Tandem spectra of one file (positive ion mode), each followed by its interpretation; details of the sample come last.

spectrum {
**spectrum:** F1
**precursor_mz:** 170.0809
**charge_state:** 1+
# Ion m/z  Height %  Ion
152.0704  100  C8H10NO2+ loss of H2O
170.0808  26  C8H12NO3+ precursor
134.0598  23  C8H8NO+ loss of 2 H2O
153.0741  5
126.0548  3
124.0755  2
}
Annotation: Likely pyridoxine, Cc1ncc(CO)c(CO)c1O (C8H11NO3, [M+H]+). Retention time: 0.3 min.
Ranked candidates for C8H11NO3 [M+H]+: pyridoxine, Cc1ncc(CO)c(CO)c1O (0.80) | something else (0.20)

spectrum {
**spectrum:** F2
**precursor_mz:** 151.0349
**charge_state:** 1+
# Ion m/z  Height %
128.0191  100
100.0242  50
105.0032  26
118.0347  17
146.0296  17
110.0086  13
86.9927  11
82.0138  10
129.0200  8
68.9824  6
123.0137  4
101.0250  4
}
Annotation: Likely magnesium adduct ion: MgC5H7N2O2+. Retention time: 0.2 min.

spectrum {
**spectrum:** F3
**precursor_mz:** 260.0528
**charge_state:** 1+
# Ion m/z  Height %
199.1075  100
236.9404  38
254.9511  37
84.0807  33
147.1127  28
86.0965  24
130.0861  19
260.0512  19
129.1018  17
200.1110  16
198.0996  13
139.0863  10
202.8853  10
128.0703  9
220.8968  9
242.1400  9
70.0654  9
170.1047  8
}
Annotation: Ion formula probably C8H15KNO6+. This ion alone may not settle the call. Retention time: 0.3 min.

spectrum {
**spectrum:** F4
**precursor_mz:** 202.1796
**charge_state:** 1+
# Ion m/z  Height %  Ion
202.1798  100  C11H24NO2+ precursor
142.0861  51
102.0912  50  C5H12NO+
62.0604  18  C2H8NO+
179.9917  6
128.0703  6
70.0653  4  C4H8N+
156.1020  3
84.0808  3  C5H10N+
100.0243  3
178.9696  3
85.0648  3  C5H9O+
86.0963  3  C5H12N+
116.0704  3  C5H10NO2+ loss of C6H14
123.1165  2  C9H15+ loss of C2H9NO2
184.0960  2
156.9746  2
143.0896  2
}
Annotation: The ion is C11H24NO2+. Retention time: 0.4 min.

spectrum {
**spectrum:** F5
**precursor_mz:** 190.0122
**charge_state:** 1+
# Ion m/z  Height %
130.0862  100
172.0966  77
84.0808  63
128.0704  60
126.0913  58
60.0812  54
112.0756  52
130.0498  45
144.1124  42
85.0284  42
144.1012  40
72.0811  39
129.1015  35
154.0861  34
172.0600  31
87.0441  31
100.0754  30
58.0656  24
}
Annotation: No confident formula. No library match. Retention time: 0.3 min.

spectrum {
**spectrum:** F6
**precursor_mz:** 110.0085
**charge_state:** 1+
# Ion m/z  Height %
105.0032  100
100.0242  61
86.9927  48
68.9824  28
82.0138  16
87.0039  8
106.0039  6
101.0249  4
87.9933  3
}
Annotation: Likely magnesium adduct ion: MgC3H4NO2+. Retention time: 0.2 min.

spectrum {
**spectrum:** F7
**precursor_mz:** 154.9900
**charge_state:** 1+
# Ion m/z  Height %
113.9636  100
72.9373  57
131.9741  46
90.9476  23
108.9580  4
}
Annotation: Reads as inorganic or metal-containing ion. Retention time: 0.1 min.

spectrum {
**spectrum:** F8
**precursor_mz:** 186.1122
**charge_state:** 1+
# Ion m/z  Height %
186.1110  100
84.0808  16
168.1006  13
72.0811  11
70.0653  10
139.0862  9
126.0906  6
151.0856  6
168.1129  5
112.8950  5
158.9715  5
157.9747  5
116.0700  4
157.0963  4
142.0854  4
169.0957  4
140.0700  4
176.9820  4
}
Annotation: The ion is C9H16NO3+. May be an in-source fragment. Retention time: 0.3 min.

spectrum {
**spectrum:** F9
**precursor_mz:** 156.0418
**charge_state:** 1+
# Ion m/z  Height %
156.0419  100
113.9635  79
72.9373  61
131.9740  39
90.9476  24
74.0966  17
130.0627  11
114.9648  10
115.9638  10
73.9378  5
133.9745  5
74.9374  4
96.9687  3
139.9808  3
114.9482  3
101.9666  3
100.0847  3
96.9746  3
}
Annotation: Reads as inorganic or metal-containing ion. A better scan would help confirm this. Retention time: 0.0 min.

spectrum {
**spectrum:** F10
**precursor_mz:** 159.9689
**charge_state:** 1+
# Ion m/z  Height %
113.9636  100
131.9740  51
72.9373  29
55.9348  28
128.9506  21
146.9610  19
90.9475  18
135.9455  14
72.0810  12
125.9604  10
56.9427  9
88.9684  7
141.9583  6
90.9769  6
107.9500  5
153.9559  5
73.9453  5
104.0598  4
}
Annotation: Reads as inorganic or metal-containing ion. Retention time: 0.1 min.

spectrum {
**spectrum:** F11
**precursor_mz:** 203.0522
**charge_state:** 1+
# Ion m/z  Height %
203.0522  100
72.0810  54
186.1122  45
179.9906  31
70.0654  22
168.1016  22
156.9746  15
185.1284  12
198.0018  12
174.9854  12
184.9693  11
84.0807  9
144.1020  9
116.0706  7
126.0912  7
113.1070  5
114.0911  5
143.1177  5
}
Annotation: No confident formula. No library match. Retention time: 0.3 min.

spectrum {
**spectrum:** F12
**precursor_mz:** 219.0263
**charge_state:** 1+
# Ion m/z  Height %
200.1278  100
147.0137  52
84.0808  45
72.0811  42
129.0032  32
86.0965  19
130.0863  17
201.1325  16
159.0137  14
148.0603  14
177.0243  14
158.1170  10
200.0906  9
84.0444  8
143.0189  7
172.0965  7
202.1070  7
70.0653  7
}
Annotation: By mass alone: 84.0444 C4H6NO+, 70.0653 C4H8N+. No confident formula. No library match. Retention time: 0.3 min.

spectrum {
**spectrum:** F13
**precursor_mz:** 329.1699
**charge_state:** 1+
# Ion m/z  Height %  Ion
329.1701  100  C15H25N2O6+ precursor
283.1650  42  C14H23N2O4+ loss of CH2O2
199.1071  8  C9H15N2O3+
85.0648  4  C5H9O+
237.1599  4  C13H21N2O2+ loss of C2H4O4
153.1018  4  C8H13N2O+
311.1595  3  C15H23N2O5+ loss of H2O
164.1062  3  C10H14NO+
70.0653  3  C4H8N+
84.0808  3  C5H10N+
69.0450  3  C3H5N2+
284.1690  3
170.0813  2  C8H12NO3+
116.0704  2  C5H10NO2+
128.0699  2  C6H10NO2+
72.0807  2
311.1279  2
152.0945  1
}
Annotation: Ion formula probably C15H25N2O6+. A better scan would help confirm this. Retention time: 0.4 min.

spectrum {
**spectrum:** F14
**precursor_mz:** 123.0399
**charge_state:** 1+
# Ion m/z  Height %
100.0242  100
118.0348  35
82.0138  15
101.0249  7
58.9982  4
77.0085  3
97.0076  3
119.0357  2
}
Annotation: Likely magnesium adduct ion: MgC4H7N2O+. Retention time: 0.2 min.

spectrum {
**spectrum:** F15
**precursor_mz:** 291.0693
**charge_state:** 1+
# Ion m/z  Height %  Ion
159.0276  100  C5H4N4NaO+
237.1596  41
164.1073  16
291.0720  15  C10H12N4NaO5+ precursor
174.1126  12
175.0227  11  C5H4N4NaO2+
84.0809  11  C5H10N+
174.0383  11  C4H6N4O4+•
86.0964  10
142.1223  9
126.0915  7  C7H12NO+
160.0967  7
142.0859  6  C7H12NO2+
144.1016  6
70.0651  5  C4H8N+
175.0016  5
84.0445  5  C4H6NO+
150.0915  5  C9H12NO+
}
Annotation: Ion formula probably C10H12N4NaO5+. Retention time: 0.4 min.
Ranked candidates for C10H12N4O5 [M+Na]+: Inosine, O=c1nc[nH]c2c1ncn2C1OC(CO)C(O)C1O (0.26) | something else (0.74)

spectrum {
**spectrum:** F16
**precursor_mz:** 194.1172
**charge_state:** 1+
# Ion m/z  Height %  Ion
194.1173  100  C11H16NO2+ precursor
135.0439  58  C8H7O2+ loss of C3H9N
58.0656  17  C3H8N+
84.9595  4
107.0489  2
188.9242  2
136.0469  2
}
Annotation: Tentatively (4-carboxyphenyl)methyl-trimethylazanium, C[N+](C)(C)Cc1ccc(C(=O)O)cc1 (C11H16NO2, [M]+). Retention time: 0.0 min.
Ranked candidates for C11H16NO2 [M]+: (4-carboxyphenyl)methyl-trimethylazanium, C[N+](C)(C)Cc1ccc(C(=O)O)cc1 (0.57) | (3-carboxyphenyl)methyl-trimethylazanium, C[N+](C)(C)Cc1cccc(C(=O)O)c1 (0.06) | something else (0.37)

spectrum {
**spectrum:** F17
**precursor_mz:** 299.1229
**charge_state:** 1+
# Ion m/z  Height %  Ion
299.1238  100  C13H19N2O6+ precursor
253.1542  27
166.0727  23  C8H10N2O2+•
111.0551  17  C5H7N2O+
157.0607  16  C6H9N2O3+
222.0763  15  C11H12NO4+ loss of C2H7NO2
282.1341  15
253.1186  13  C12H17N2O4+ loss of CH2O2
85.0650  13  C5H9O+
281.1489  12
264.0875  12
121.0645  9  C8H9O+
194.0813  9  C10H12NO3+
70.0653  8  C4H8N+
152.0702  8  C8H10NO2+
152.0573  8  C7H8N2O2+•
150.0906  8  C9H12NO+
178.0853  8  C10H12NO2+
}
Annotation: Ion formula probably C13H19N2O6+. This ion alone may not settle the call. Retention time: 0.4 min.

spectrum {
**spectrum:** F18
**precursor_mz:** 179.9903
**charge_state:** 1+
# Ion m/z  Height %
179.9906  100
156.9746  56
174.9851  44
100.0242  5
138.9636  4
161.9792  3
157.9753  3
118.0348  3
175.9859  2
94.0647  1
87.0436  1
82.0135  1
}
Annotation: Reads as inorganic or metal-containing ion. Retention time: 0.3 min.

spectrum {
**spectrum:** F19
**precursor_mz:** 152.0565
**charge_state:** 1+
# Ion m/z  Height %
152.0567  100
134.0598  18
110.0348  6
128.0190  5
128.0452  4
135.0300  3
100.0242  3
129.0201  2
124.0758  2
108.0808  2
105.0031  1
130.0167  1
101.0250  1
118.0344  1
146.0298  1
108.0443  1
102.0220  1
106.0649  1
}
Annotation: The ion is C5H6N5O+. Retention time: 0.3 min.

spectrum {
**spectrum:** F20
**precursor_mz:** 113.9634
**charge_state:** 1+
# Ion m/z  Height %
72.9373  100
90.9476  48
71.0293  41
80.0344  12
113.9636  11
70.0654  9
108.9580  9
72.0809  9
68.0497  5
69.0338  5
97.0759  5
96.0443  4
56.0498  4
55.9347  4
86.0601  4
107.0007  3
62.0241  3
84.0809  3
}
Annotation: Likely iron adduct ion: FeC2H4NO+. Retention time: 0.2 min.

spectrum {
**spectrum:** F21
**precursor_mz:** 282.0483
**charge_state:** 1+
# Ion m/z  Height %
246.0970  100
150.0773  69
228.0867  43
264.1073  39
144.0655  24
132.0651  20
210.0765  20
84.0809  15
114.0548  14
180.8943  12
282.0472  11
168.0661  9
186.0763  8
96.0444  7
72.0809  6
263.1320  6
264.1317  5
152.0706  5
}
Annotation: By mass alone: 150.0773 C6H8N5+, 144.0655 C6H10NO3+, 132.0651 C5H10NO3+, 114.0548 C5H8NO2+, 96.0444 C5H6NO+, 72.0809 C4H10N+. No confident formula. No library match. Retention time: 0.3 min.

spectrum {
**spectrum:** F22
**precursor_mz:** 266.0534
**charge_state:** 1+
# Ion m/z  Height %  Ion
122.0711  100  C6H8N3+
84.0808  52  C5H10N+
86.0964  43  C5H12N+
144.0476  24
150.0063  22  C4H5KN3O+
266.0521  22  C9H13KN3O4+ precursor
212.1279  18
134.0323  16
181.1338  16
229.1545  14
248.1123  13
123.0748  11
247.1655  10
103.1229  9
150.0774  9
164.1071  8
230.1387  8
116.0705  8  C5H10NO2+
}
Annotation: Tentatively Deoxycytidine, N=c1ccn(C2CC(O)C(CO)O2)c(O)n1 (C9H13N3O4, [M+K]+). A better scan would help confirm this. Retention time: 0.3 min.
Ranked candidates for C9H13N3O4 [M+K]+: Deoxycytidine, N=c1ccn(C2CC(O)C(CO)O2)c(O)n1 (0.55) | something else (0.45)

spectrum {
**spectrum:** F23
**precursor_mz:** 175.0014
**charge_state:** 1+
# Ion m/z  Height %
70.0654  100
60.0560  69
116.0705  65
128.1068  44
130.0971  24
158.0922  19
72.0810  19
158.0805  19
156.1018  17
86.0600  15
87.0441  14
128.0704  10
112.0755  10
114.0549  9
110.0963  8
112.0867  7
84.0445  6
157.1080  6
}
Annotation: No confident formula. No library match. Retention time: 0.3 min.

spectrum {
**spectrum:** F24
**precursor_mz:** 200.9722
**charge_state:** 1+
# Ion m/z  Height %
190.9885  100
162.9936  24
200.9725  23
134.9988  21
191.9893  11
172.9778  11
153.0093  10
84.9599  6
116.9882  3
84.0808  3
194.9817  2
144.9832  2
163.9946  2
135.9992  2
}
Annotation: Likely magnesium adduct ion: MgC8H3NO2S+. Retention time: 0.2 min.

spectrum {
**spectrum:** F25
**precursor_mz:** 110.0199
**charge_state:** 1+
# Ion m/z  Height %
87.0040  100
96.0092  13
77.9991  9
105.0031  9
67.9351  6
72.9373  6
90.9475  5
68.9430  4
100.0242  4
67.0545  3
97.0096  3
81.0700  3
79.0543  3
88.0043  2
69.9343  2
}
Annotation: Likely magnesium adduct ion: MgC2H4N3O+. Retention time: 0.1 min.

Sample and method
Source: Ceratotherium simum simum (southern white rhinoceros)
Mass spectrometer: Q Exactive
Latitude and longitude as deposited: 32.88 N, 117.23 W
Method: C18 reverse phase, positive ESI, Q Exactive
Sex: female
Extract: methanol-water (1:1)
Material: feces
Setting: zoo
Health: healthy
Data set: SD Zoo - Rhino fecal samples 2019
Keywords: Rhino, fecal
